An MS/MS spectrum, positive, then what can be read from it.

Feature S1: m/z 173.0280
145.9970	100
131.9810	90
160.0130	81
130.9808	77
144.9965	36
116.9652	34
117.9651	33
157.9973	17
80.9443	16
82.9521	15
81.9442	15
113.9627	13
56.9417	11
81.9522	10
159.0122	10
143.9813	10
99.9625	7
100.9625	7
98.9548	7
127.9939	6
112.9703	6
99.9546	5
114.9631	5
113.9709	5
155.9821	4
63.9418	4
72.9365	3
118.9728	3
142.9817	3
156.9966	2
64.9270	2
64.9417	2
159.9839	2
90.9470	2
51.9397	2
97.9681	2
Likely inorganic or metal-containing ion. Retention 18.0 min.

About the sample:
Acquired on: Orbitrap Fusion Lumos
Run details: method: C18 HSS T3, positive mode; run type: blank
Data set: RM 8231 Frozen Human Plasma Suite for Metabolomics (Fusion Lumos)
